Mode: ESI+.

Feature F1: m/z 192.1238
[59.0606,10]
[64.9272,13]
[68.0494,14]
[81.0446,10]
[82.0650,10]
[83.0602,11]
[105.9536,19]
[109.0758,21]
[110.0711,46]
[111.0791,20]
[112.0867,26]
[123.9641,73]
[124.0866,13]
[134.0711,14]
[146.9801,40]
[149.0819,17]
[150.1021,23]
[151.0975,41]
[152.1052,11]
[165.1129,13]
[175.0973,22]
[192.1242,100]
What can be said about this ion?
Tentative composition C9H14N5+. tR 3.8 min.
Peak assignments: 192.1242 = precursor | 175.0973 = C9H11N4+ (NH3 lost) | 165.1129 = C8H13N4+ (HCN lost) | 152.1052 = C7H12N4+• | 151.0975 = C7H11N4+ (C2H3N lost) | 150.1021 = C8H12N3+ (CH2N2 lost) | 149.0819 = C7H9N4+ (C2H5N lost) | 134.0711 = C7H8N3+ (C2H6N2 lost) | 124.0866 = C6H10N3+ (C3H4N2 lost) | 112.0867 = C5H10N3+ (C4H4N2 lost) | 110.0711 = C5H8N3+ (C4H6N2 lost) | 109.0758 = C6H9N2+ (C3H5N3 lost) | 83.0602 = C4H7N2+ (C5H7N3 lost) | 82.0650 = C5H8N+ (C4H6N4 lost) | 81.0446 = C4H5N2+ (C5H9N3 lost) | 68.0494 = C4H6N+ (C5H8N4 lost) | 59.0606 = C2H7N2+ (C7H7N3 lost)

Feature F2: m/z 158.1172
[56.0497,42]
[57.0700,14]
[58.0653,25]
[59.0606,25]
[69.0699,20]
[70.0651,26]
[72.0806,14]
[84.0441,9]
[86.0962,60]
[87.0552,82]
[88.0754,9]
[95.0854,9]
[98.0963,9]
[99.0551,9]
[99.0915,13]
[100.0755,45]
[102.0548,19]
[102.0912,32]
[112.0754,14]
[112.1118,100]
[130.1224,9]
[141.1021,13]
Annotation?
C8H16NO2+; most likely C8H15NO2 as [M+H]+. No structure assigned. tR 4.0 min.
Peak assignments: 130.1224 = C7H16NO+ (CO lost) | 112.1118 = C7H14N+ (CH2O2 lost) | 112.0754 = C6H10NO+ (C2H6O lost) | 102.0912 = C5H12NO+ (C3H4O lost) | 102.0548 = C4H8NO2+ (C4H8 lost) | 100.0755 = C5H10NO+ (C3H6O lost) | 98.0963 = C6H12N+ (C2H4O2 lost) | 95.0854 = C7H11+ (CH5NO2 lost) | 88.0754 = C4H10NO+ (C4H6O lost) | 86.0962 = C5H12N+ (C3H4O2 lost) | 84.0441 = C4H6NO+ (C4H10O lost) | 72.0806 = C4H10N+ (C4H6O2 lost) | 70.0651 = C4H8N+ (C4H8O2 lost) | 69.0699 = C5H9+ (C3H7NO2 lost) | 58.0653 = C3H8N+ (C5H8O2 lost) | 57.0700 = C4H9+ (C4H7NO2 lost) | 56.0497 = C3H6N+ (C5H10O2 lost)
Candidates for C8H15NO2 [M+H]+, with the chance of each: 2-(ethenylamino)-4-methylpentanoic acid, C=CNC(CC(C)C)C(=O)O: 12% | 2-methyl-4-(2-methylpropyl)-1,3-oxazolidin-5-one, CC(C)CC1NC(C)OC1=O: 4% | something else: 84%

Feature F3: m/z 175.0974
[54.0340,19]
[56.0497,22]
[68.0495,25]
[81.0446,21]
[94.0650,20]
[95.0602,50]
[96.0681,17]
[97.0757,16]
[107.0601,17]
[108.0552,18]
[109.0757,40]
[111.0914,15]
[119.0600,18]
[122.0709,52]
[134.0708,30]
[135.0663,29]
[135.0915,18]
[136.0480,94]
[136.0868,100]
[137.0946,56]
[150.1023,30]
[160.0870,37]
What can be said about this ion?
C9H11N4+; most likely C9H10N4 as [M+H]+. No structure assigned. A better scan would help confirm this. tR 3.8 min.
Peak assignments: 136.0868 = C7H10N3+ (C2HN lost) | 135.0915 = C8H11N2+ (CN2 lost) | 135.0663 = C6H7N4+ (C3H4 lost) | 134.0708 = C7H8N3+ (C2H3N lost) | 122.0709 = C6H8N3+ (C3H3N lost) | 119.0600 = C7H7N2+ (C2H4N2 lost) | 109.0757 = C6H9N2+ (C3H2N2 lost) | 108.0552 = C5H6N3+ (C4H5N lost) | 107.0601 = C6H7N2+ (C3H4N2 lost) | 97.0757 = C5H9N2+ (C4H2N2 lost) | 95.0602 = C5H7N2+ (C4H4N2 lost) | 94.0650 = C6H8N+ (C3H3N3 lost) | 81.0446 = C4H5N2+ (C5H6N2 lost) | 68.0495 = C4H6N+ (C5H5N3 lost) | 56.0497 = C3H6N+ (C6H5N3 lost) | 54.0340 = C3H4N+ (C6H7N3 lost)
Candidates for C9H10N4 [M+H]+, with the chance of each: 2-(3-cyanopropylideneamino)pentanedinitrile, N#CCCC=NC(C#N)CCC#N: 9% | 3-[2-(2-cyanoethyl)-1H-imidazol-5-yl]propanenitrile, N#CCCc1cnc(CCC#N)[nH]1: 6% | something else: 85%

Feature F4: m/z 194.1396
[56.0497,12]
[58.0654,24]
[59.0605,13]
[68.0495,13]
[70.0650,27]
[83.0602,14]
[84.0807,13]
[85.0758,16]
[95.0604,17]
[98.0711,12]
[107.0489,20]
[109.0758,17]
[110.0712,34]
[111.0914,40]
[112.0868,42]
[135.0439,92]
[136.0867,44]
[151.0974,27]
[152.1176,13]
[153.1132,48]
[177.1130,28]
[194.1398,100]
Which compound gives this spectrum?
Tentative composition C9H16N5+. tR 4.0 min.
Peak assignments: 194.1398 = precursor | 153.1132 = C7H13N4+ (C2H3N lost) | 152.1176 = C8H14N3+ (CH2N2 lost) | 151.0974 = C7H11N4+ (C2H5N lost) | 136.0867 = C7H10N3+ (C2H6N2 lost) | 112.0868 = C5H10N3+ (C4H6N2 lost) | 111.0914 = C6H11N2+ (C3H5N3 lost) | 110.0712 = C5H8N3+ (C4H8N2 lost) | 109.0758 = C6H9N2+ (C3H7N3 lost) | 98.0711 = C4H8N3+ (C5H8N2 lost) | 95.0604 = C5H7N2+ (C4H9N3 lost) | 85.0758 = C4H9N2+ (C5H7N3 lost) | 84.0807 = C5H10N+ (C4H6N4 lost) | 83.0602 = C4H7N2+ (C5H9N3 lost) | 70.0650 = C4H8N+ (C5H8N4 lost) | 68.0495 = C4H6N+ (C5H10N4 lost) | 59.0605 = C2H7N2+ (C7H9N3 lost) | 58.0654 = C3H8N+ (C6H8N4 lost) | 56.0497 = C3H6N+ (C6H10N4 lost)

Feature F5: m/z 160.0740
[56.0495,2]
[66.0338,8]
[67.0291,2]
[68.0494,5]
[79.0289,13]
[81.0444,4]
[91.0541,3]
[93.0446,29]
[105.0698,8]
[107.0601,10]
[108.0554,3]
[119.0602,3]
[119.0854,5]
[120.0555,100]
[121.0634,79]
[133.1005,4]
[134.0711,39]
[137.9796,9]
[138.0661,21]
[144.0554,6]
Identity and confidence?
By mass alone: 144.0554 C8H6N3+, 120.0555 C6H6N3+, 105.0698 C8H9+, 93.0446 C5H5N2+, 68.0494 C4H6N+, 66.0338 C4H4N+. tR 4.0 min.

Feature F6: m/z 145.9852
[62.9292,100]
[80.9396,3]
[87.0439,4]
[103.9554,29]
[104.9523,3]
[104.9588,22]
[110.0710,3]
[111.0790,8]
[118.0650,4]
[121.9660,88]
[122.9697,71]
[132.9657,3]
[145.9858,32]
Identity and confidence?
Likely inorganic or metal-containing ion. tR 4.0 min.

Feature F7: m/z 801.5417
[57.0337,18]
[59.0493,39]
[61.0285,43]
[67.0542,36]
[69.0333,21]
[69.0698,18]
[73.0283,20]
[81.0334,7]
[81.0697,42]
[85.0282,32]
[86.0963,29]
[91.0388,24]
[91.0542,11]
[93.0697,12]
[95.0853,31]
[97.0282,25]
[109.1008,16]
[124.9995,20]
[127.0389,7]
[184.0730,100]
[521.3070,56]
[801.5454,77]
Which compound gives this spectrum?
By mass alone: 127.0389 C6H7O3+, 109.1008 C8H13+, 97.0282 C5H5O2+, 95.0853 C7H11+, 93.0697 C7H9+, 91.0542 C7H7+, 91.0388 C3H7O3+, 86.0963 C5H12N+, 85.0282 C4H5O2+, 81.0697 C6H9+, 81.0334 C5H5O+, 73.0283 C3H5O2+, 69.0698 C5H9+, 69.0333 C4H5O+, 67.0542 C5H7+, 61.0285 C2H5O2+, 59.0493 C3H7O+, 57.0337 C3H5O+. tR 3.8 min.

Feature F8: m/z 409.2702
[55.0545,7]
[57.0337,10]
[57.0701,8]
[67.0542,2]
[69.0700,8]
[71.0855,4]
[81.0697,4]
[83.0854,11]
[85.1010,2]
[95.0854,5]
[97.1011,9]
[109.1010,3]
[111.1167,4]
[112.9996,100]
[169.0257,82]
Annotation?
C20H42O6P+; most likely C20H41O6P as [M+H]+. No structure assigned. tR 3.9 min.
Peak assignments: 169.0257 = C4H10O5P+ | 112.9996 = CH6O4P+ | 97.1011 = C7H13+ | 95.0854 = C7H11+ | 83.0854 = C6H11+ | 71.0855 = C5H11+ | 69.0700 = C5H9+ | 57.0701 = C4H9+ | 57.0337 = C3H5O+ | 55.0545 = C4H7+
Candidates for C20H41O6P [M+H]+, with the chance of each: CCCCCCCCCCCCCCCC1OCC(COP(=O)(O)OC)O1 (in silico): 19% | something else: 81%

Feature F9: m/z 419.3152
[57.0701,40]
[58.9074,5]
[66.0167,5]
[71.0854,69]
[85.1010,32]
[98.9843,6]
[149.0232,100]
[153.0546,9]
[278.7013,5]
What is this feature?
C26H43O4+; most likely C26H42O4 as [M+H]+. No structure assigned. tR 3.8 min.
Peak assignments: 153.0546 = C8H9O3+ | 149.0232 = C8H5O3+ | 85.1010 = C6H13+ | 71.0854 = C5H11+ | 57.0701 = C4H9+
Candidates for C26H42O4 [M+H]+, with the chance of each: Diisononyl phthalate, CC(C)CCCCCCOC(=O)c1ccccc1C(=O)OCCCCCCC(C)C: 30% | Bis(3,5,5-trimethylhexyl) phthalate, CC(CCOC(=O)c1ccccc1C(=O)OCCC(C)CC(C)(C)C)CC(C)(C)C: 5% | bis(2,4-dimethylheptyl) benzene-1,2-dicarboxylate, CCCC(C)CC(C)COC(=O)c1ccccc1C(=O)OCC(C)CC(C)CCC: 3% | something else: 62%

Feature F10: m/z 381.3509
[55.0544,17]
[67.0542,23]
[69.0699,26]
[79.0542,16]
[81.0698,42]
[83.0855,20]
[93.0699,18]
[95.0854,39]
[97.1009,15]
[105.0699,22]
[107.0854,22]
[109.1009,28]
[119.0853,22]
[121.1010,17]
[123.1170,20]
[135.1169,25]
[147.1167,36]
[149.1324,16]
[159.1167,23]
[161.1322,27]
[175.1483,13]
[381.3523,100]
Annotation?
By mass alone: 161.1322 C12H17+, 159.1167 C12H15+, 149.1324 C11H17+, 147.1167 C11H15+, 135.1169 C10H15+, 123.1170 C9H15+, 121.1010 C9H13+, 119.0853 C9H11+, 109.1009 C8H13+, 107.0854 C8H11+, 105.0699 C8H9+, 97.1009 C7H13+, 95.0854 C7H11+, 93.0699 C7H9+, 83.0855 C6H11+, 81.0698 C6H9+, 79.0542 C6H7+, 69.0699 C5H9+, 67.0542 C5H7+, 55.0544 C4H7+. tR 3.8 min.

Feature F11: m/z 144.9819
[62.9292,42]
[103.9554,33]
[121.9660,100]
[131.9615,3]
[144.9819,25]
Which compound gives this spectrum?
Likely inorganic or metal-containing ion. tR 3.9 min.

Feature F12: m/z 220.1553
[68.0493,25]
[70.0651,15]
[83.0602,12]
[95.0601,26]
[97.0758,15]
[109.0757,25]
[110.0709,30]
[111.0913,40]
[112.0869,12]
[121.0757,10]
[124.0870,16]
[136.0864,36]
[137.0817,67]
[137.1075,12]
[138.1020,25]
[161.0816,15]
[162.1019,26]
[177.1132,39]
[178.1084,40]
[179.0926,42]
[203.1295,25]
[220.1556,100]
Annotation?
Tentative composition C11H18N5+. tR 4.0 min.
Peak assignments: 220.1556 = precursor | 203.1295 = C11H15N4+ (NH3 lost) | 178.1084 = C8H12N5+ (C3H6 lost) | 162.1019 = C9H12N3+ (C2H6N2 lost) | 161.0816 = C8H9N4+ (C3H9N lost) | 138.1020 = C7H12N3+ (C4H6N2 lost) | 137.1075 = C8H13N2+ (C3H5N3 lost) | 137.0817 = C6H9N4+ (C5H9N lost) | 136.0864 = C7H10N3+ (C4H8N2 lost) | 124.0870 = C6H10N3+ (C5H8N2 lost) | 121.0757 = C7H9N2+ (C4H9N3 lost) | 112.0869 = C5H10N3+ (C6H8N2 lost) | 111.0913 = C6H11N2+ (C5H7N3 lost) | 110.0709 = C5H8N3+ (C6H10N2 lost) | 109.0757 = C6H9N2+ (C5H9N3 lost) | 97.0758 = C5H9N2+ (C6H9N3 lost) | 95.0601 = C5H7N2+ (C6H11N3 lost) | 83.0602 = C4H7N2+ (C7H11N3 lost) | 70.0651 = C4H8N+ (C7H10N4 lost) | 68.0493 = C4H6N+ (C7H12N4 lost)

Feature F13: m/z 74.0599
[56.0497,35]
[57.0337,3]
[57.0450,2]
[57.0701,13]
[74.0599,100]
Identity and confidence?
Tentatively Aminoacetone, CC(=O)CN (C3H7NO, [M+H]+). tR 4.0 min.
Peak assignments: 74.0599 = precursor | 57.0337 = C3H5O+ (NH3 lost) | 56.0497 = C3H6N+ (H2O lost)
Candidates for C3H7NO [M+H]+, with the chance of each: Aminoacetone, CC(=O)CN: 51% | something else: 49%

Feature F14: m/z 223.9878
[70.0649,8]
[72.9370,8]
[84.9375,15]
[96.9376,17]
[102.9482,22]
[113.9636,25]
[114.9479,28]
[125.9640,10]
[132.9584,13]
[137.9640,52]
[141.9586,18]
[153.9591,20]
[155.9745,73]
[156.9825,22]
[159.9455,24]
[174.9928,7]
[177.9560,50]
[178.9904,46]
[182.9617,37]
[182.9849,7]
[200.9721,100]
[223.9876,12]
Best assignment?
Likely inorganic or metal-containing ion. A better scan would help confirm this. tR 3.9 min.

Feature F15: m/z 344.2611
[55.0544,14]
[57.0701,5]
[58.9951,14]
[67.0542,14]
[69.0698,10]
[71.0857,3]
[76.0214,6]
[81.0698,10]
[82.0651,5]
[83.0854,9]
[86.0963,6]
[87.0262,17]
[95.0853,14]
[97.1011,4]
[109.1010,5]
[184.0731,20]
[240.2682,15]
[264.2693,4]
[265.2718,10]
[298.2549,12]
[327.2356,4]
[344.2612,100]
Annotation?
Losses from the precursor: NH3 to 327.2356, CH2O2 to 298.2549. By mass alone: 109.1010 C8H13+, 97.1011 C7H13+, 95.0853 C7H11+, 86.0963 C5H12N+, 83.0854 C6H11+, 82.0651 C5H8N+, 81.0698 C6H9+, 71.0857 C5H11+, 69.0698 C5H9+, 67.0542 C5H7+, 57.0701 C4H9+, 55.0544 C4H7+. tR 3.9 min.

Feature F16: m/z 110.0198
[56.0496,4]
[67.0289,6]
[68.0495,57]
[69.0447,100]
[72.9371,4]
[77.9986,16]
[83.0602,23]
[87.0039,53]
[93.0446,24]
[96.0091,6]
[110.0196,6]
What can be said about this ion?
No confident match or formula. tR 3.9 min.

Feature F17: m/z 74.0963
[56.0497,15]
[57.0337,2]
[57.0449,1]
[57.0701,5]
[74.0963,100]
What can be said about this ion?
Tentative composition C4H12N+. tR 3.8 min.

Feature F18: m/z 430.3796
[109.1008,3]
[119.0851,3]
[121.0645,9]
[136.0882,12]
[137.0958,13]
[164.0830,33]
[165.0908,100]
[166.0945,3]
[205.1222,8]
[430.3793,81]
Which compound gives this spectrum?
By mass alone: 137.0958 C9H13O+, 121.0645 C8H9O+. Tentative formulas, best first: C25H53NO2P+ (score 0.19, explains 96%). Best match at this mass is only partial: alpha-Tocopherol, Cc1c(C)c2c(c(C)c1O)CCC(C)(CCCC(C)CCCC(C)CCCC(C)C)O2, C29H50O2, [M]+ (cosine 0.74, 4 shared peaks). tR 4.0 min.

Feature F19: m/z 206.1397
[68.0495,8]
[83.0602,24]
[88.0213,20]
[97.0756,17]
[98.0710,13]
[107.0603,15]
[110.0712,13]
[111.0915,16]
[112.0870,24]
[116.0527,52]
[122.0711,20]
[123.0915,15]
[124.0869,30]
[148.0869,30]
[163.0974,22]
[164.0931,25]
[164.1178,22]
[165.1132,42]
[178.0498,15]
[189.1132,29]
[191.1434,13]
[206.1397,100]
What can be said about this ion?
Tentative composition C10H16N5+. tR 3.8 min.
Peak assignments: 206.1397 = precursor | 189.1132 = C10H13N4+ (NH3 lost) | 165.1132 = C8H13N4+ (C2H3N lost) | 164.1178 = C9H14N3+ (CH2N2 lost) | 164.0931 = C7H10N5+ (C3H6 lost) | 163.0974 = C8H11N4+ (C2H5N lost) | 148.0869 = C8H10N3+ (C2H6N2 lost) | 124.0869 = C6H10N3+ (C4H6N2 lost) | 123.0915 = C7H11N2+ (C3H5N3 lost) | 122.0711 = C6H8N3+ (C4H8N2 lost) | 112.0870 = C5H10N3+ (C5H6N2 lost) | 111.0915 = C6H11N2+ (C4H5N3 lost) | 110.0712 = C5H8N3+ (C5H8N2 lost) | 107.0603 = C6H7N2+ (C4H9N3 lost) | 98.0710 = C4H8N3+ (C6H8N2 lost) | 97.0756 = C5H9N2+ (C5H7N3 lost) | 83.0602 = C4H7N2+ (C6H9N3 lost) | 68.0495 = C4H6N+ (C6H10N4 lost)

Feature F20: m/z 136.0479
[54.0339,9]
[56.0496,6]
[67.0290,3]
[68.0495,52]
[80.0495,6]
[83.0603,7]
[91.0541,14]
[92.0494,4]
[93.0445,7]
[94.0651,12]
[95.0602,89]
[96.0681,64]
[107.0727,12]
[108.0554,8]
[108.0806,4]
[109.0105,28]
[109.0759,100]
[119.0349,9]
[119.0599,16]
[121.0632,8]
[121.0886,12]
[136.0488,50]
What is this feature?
The ion is C4H7N3NaO+. Another ion of the same compound would help confirm this. tR 3.9 min.

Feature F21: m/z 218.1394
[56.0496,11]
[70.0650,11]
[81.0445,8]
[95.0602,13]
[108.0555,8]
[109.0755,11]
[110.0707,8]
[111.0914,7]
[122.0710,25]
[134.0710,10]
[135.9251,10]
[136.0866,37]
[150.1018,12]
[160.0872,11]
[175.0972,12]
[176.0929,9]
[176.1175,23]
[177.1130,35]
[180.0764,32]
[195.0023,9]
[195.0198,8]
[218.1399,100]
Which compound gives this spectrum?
Tentative composition C11H16N5+. tR 3.8 min.
Peak assignments: 218.1399 = precursor | 176.1175 = C10H14N3+ (CH2N2 lost) | 176.0929 = C8H10N5+ (C3H6 lost) | 175.0972 = C9H11N4+ (C2H5N lost) | 160.0872 = C9H10N3+ (C2H6N2 lost) | 150.1018 = C8H12N3+ (C3H4N2 lost) | 136.0866 = C7H10N3+ (C4H6N2 lost) | 134.0710 = C7H8N3+ (C4H8N2 lost) | 122.0710 = C6H8N3+ (C5H8N2 lost) | 111.0914 = C6H11N2+ (C5H5N3 lost) | 110.0707 = C5H8N3+ (C6H8N2 lost) | 109.0755 = C6H9N2+ (C5H7N3 lost) | 108.0555 = C5H6N3+ (C6H10N2 lost) | 95.0602 = C5H7N2+ (C6H9N3 lost) | 81.0445 = C4H5N2+ (C7H11N3 lost) | 70.0650 = C4H8N+ (C7H8N4 lost) | 56.0496 = C3H6N+ (C8H10N4 lost)

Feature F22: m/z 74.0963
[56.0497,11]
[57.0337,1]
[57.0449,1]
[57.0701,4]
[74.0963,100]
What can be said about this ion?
Tentative composition C4H12N+. tR 4.0 min.

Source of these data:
Mass spectrometer: Q Exactive
Sample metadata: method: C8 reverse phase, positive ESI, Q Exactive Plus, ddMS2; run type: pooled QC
Title: Mice GIMap Stomach Positive
